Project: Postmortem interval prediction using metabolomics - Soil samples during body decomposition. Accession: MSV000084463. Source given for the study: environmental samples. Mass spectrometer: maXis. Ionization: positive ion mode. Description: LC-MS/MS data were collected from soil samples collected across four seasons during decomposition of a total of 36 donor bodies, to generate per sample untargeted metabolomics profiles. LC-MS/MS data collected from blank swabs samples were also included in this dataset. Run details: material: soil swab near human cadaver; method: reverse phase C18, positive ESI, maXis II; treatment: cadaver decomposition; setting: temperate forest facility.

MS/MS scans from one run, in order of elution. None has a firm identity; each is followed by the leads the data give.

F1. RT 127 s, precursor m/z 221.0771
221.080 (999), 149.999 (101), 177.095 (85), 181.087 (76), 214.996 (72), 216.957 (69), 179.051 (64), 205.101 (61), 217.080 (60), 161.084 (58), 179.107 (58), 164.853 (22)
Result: The ion is C10H14NaO4+. Another ion of the same compound would help confirm this.

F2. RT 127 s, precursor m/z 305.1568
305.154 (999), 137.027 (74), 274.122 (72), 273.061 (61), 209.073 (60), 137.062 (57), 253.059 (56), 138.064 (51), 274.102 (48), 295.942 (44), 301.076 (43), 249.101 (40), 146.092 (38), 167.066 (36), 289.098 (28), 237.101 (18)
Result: Ion formula probably C12H26NaO7+. Another ion of the same compound would help confirm this.

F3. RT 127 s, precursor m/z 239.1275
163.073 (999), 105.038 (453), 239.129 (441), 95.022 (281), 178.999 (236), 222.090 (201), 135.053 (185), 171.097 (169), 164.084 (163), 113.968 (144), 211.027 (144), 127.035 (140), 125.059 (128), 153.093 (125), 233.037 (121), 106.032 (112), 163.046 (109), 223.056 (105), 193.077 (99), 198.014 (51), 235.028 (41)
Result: The ion is C13H19O4+. A better scan would help confirm this. Much of the strong signal is not assigned to this ion.

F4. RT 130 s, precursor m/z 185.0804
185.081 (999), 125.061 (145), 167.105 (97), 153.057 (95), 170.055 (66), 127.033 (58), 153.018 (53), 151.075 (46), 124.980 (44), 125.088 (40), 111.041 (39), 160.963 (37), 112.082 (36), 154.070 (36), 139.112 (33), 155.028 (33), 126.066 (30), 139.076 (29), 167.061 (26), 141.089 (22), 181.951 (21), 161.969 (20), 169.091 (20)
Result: C9H13O4+; most likely C9H12O4 as [M+H]+. No structure assigned.

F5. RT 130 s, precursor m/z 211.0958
149.059 (999, C9H9O2+ (piece *CCOC(=O)c1ccccc1)), 211.097 (259, precursor), 105.033 (223, C7H5O+ benzoyl), 169.103 (126), 193.154 (99), 142.092 (70), 194.081 (70), 109.067 (64, C7H9O+ (loss of C4H6O3)), 135.121 (64), 167.059 (63), 183.096 (59), 193.093 (57), 198.003 (55), 123.120 (54), 165.069 (46), 148.025 (45), 193.121 (45), 148.124 (43), 150.062 (38)
Result: Likely 2-(2-Hydroxyethoxy)ethyl benzoate, O=C(OCCOCCO)c1ccccc1 (C11H14O4, [M+H]+). Likely class: Benzene and substituted derivatives. A better scan would help confirm this.
Candidates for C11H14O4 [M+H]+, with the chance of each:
- 71% 2-(2-Hydroxyethoxy)ethyl benzoate, O=C(OCCOCCO)c1ccccc1
- 29% none of these

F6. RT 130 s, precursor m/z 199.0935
181.086 (999, C10H13O3+ (loss of H2O)), 199.095 (903, precursor), 105.035 (320, C7H5O+ (loss of C3H10O3)), 95.054 (242), 163.058 (186), 97.066 (136, C6H9O+ (loss of C4H6O3)), 176.972 (130), 183.145 (128), 111.057 (117), 181.052 (99), 149.997 (93), 139.072 (83)
Result: C10H15O4+; most likely C10H14O4 as [M+H]+. No structure assigned. A better scan would help confirm this.

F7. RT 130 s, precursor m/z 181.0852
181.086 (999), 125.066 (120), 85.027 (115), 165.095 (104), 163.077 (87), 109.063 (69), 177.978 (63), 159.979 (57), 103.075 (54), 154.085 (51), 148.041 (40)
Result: Ion formula probably C10H13O3+.

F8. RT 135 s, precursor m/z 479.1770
227.089 (999, C11H15O5+), 209.082 (917, C11H13O4+), 185.077 (732), 281.102 (491, C14H17O6+ (loss of C6H14O7)), 197.078 (442), 194.060 (392), 251.091 (331, C13H15O5+), 317.125 (321, C14H21O8+ (loss of C6H10O5)), 282.107 (249), 251.128 (242, C14H19O4+), 311.119 (224), 263.088 (212), 167.070 (186, C9H11O3+), 281.075 (183), 170.060 (178), 195.066 (160), 185.042 (155), 299.108 (152), 178.060 (138), 210.076 (138), 97.028 (132, C5H5O2+), 186.079 (132), 293.107 (112), 85.028 (109, C4H5O2+), 317.078 (109), 228.094 (108), 115.040 (106, C5H7O3+), 233.079 (105, C13H13O4+)
Result: [M+H]+ of C20H30O13; probably Kelampayoside A, COc1cc(OC2OC(COC3OCC(O)(CO)C3O)C(O)C(O)C2O)cc(OC)c1OC or a near isomer. Likely class: Organooxygen compounds.
Candidates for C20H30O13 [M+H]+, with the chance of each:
- 24% Kelampayoside A, COc1cc(OC2OC(COC3OCC(O)(CO)C3O)C(O)C(O)C2O)cc(OC)c1OC
- 3% COc1cc(OC2OC(COC3OCC(O)C(O)C3O)C(O)C(O)C2O)cc(OC)c1OC
- 73% none of these

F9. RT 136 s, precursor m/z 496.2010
185.081 (999, C9H13O4+), 281.098 (511), 209.082 (466, C11H13O4+), 337.118 (362), 317.118 (234), 338.084 (228), 227.089 (192, C11H15O5+), 115.039 (164, C5H7O3+), 251.123 (141), 308.109 (139), 194.085 (126), 348.061 (126), 180.005 (119), 323.158 (119), 209.049 (117), 299.103 (117), 186.088 (111), 268.074 (104, C19H10NO+), 153.089 (102, C9H13O2+), 277.109 (102), 261.108 (100), 282.098 (100), 295.150 (100), 300.125 (100, C17H18NO4+ (loss of C3H16O9)), 318.114 (100), 178.023 (95), 263.051 (93), 197.082 (91, C10H13O4+)
Result: [M+NH4]+ of C20H30O13; a weak lead is Kelampayoside A, COc1cc(OC2OC(COC3OCC(O)(CO)C3O)C(O)C(O)C2O)cc(OC)c1OC or something close to it.
Candidates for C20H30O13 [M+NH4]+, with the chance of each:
- 14% Kelampayoside A, COc1cc(OC2OC(COC3OCC(O)(CO)C3O)C(O)C(O)C2O)cc(OC)c1OC
- 4% COc1cc(OC2OC(COC3OCC(O)C(O)C3O)C(O)C(O)C2O)cc(OC)c1OC
- 82% none of these

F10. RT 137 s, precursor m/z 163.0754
163.076 (999, precursor), 105.034 (471, C7H5O+ (loss of C3H6O)), 137.044 (126), 105.014 (113), 139.990 (106)
Result: Ion formula probably C10H11O2+. Possibly formed in the source.

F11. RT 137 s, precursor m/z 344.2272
327.201 (999, C14H31O8+ (loss of NH3)), 163.072 (962), 328.209 (252), 105.033 (161, C7H5O+), 164.081 (148), 177.114 (102), 164.053 (96, C5H10NO5+ (loss of C9H24O3)), 327.122 (85), 133.084 (84), 227.110 (80, C8H19O7+ (loss of C6H15NO)), 185.083 (73), 158.029 (73, C2H8NO7+ (loss of C12H26O)), 329.189 (67), 165.083 (64), 273.077 (63), 193.022 (62), 178.061 (58), 164.033 (57), 328.140 (51), 221.129 (50), 325.988 (50), 139.073 (49), 170.059 (49), 177.052 (46), 222.137 (46), 318.980 (42), 242.138 (41, C12H20NO4+ (loss of C2H14O4)), 105.018 (40)
Result: Likely heptaethylene glycol, OCCOCCOCCOCCOCCOCCOCCO (C14H30O8, [M+NH4]+). Likely class: Organooxygen compounds.
Candidates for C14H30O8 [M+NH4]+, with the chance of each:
- 86% heptaethylene glycol, OCCOCCOCCOCCOCCOCCOCCO
- 14% none of these

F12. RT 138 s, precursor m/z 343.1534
163.075 (999, C10H11O2+ (loss of C10H12O3)), 327.198 (267), 105.031 (134), 163.041 (82), 164.085 (72), 165.082 (71), 133.091 (64), 280.022 (59), 163.021 (56), 341.193 (53), 133.070 (51), 106.040 (48), 221.144 (48), 164.072 (46), 263.012 (45), 327.139 (44), 249.121 (37), 252.118 (35), 335.146 (35), 341.076 (34), 183.105 (31), 309.130 (31), 315.136 (30), 341.158 (30), 197.009 (29), 317.083 (29), 341.037 (29), 296.067 (22)
Result: Tentatively Di(propylene glycol) dibenzoate, CC(COCC(C)OC(=O)c1ccccc1)OC(=O)c1ccccc1 (C20H22O5, [M+H]+).
Candidates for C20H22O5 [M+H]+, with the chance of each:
- 52% Di(propylene glycol) dibenzoate, CC(COCC(C)OC(=O)c1ccccc1)OC(=O)c1ccccc1
- 4% 2-(2-benzoyloxypropoxy)propyl benzoate, CC(COC(=O)c1ccccc1)OCC(C)OC(=O)c1ccccc1
- 44% none of these

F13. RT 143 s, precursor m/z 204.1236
187.097 (999, C9H15O4+ (loss of NH3)), 169.089 (180), 188.102 (165), 159.100 (141, C8H15O3+ (loss of CH3NO)), 141.093 (92), 81.071 (81, C6H9+ (loss of C3H9NO4)), 123.080 (79, C8H11O+ (loss of CH7NO3)), 186.891 (71), 189.091 (67), 168.074 (66), 147.073 (65), 123.065 (62, C4H11O4+ (loss of C5H7N)), 152.070 (60, C8H10NO2+ (loss of CH8O2)), 199.059 (58), 163.004 (35), 184.166 (29)
Result: C9H18NO4+; most likely C9H14O4 as [M+NH4]+. No structure assigned. A better scan would help confirm this.

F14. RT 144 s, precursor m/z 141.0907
141.092 (999, precursor), 99.080 (223, C6H11O+ (loss of C2H2O)), 81.073 (168)
Result: Ion formula probably C8H13O2+. Possibly formed in the source.

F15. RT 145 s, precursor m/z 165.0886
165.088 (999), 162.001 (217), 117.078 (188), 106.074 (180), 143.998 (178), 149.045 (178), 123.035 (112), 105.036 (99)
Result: The ion is C8H14NaO2+. Another ion of the same compound would help confirm this.

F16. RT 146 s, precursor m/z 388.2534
371.227 (999, C16H35O9+ (loss of NH3)), 388.258 (333, precursor), 177.112 (150, C8H17O4+), 372.230 (112), 207.139 (66, C13H19O2+ (loss of C3H19NO7)), 371.118 (58), 133.087 (51, C6H13O3+), 302.041 (43), 175.101 (40), 373.230 (39), 369.300 (38), 265.060 (36), 195.104 (34), 344.096 (34), 243.002 (33), 175.035 (33), 89.063 (31), 191.134 (30), 227.135 (30), 386.198 (30), 226.060 (29), 352.156 (29), 374.227 (28), 205.052 (28), 195.062 (27), 149.060 (26), 181.087 (25), 260.135 (23)
Result: Ion formula probably C16H38NO9+. Another ion of the same compound would help confirm this.

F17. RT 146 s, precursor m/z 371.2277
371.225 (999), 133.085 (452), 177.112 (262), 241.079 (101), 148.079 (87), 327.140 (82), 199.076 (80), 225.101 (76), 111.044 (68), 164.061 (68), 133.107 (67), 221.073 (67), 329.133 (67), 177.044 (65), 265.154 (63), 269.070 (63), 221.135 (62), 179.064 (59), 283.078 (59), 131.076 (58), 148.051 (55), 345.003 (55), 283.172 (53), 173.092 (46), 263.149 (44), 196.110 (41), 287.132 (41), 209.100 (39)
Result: Ion formula probably C16H35O9+. A better scan would help confirm this.

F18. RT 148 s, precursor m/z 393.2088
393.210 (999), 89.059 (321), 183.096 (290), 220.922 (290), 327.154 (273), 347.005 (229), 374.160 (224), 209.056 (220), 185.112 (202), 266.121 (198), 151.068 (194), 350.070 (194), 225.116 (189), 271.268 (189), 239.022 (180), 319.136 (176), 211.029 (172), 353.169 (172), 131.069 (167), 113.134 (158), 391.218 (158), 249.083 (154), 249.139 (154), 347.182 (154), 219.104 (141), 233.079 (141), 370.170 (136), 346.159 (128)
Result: Ion formula probably C16H34NaO9+. Another ion of the same compound would help confirm this. Much of the strong signal is not assigned to this ion.

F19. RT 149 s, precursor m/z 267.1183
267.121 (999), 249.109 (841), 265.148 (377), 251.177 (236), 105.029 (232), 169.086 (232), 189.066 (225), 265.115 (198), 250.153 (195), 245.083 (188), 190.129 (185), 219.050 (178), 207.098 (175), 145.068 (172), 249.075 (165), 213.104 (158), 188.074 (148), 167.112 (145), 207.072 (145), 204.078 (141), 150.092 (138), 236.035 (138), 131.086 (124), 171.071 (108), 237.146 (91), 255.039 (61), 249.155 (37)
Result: Losses from the precursor: H2O to 249.109, C2H4O2 to 207.098.
